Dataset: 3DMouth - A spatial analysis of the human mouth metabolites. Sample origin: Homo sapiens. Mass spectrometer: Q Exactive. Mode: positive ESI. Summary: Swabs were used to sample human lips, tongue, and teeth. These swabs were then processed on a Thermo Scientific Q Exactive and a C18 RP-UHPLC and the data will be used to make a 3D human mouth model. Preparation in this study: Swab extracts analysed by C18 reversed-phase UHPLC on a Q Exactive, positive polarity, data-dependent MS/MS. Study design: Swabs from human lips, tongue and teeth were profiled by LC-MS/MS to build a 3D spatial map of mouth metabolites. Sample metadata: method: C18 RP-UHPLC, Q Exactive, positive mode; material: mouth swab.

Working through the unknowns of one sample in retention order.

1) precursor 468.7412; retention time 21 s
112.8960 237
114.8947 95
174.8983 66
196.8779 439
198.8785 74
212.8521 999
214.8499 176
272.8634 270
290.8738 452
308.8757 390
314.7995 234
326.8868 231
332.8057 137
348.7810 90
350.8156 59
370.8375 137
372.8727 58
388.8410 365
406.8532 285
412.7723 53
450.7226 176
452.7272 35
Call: Reads as inorganic or metal-containing ion.

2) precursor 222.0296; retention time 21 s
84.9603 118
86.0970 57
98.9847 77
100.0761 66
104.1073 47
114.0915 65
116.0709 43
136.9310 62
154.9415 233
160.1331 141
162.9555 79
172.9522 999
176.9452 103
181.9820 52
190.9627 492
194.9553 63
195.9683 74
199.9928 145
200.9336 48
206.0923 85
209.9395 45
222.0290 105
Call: Best ion formula, uncertain: C5H14KNO4P+. Another ion of the same compound would help confirm this. Much of the strong signal is not assigned to this ion.

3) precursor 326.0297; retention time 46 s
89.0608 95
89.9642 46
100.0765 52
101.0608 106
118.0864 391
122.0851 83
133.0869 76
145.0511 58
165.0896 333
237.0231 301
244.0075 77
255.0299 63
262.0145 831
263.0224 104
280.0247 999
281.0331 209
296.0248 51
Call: Neutral losses: CH2O2 to 280.0247, CH2O2 + H2O to 262.0145. Low-mass fragments fit 118.0864 C5H12NO2+, 101.0608 C5H9O2+, 100.0765 C5H10NO+, 89.0608 C4H9O2+. Tentative formulas, best first: C8H12N3O9S+, score 0.29. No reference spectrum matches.
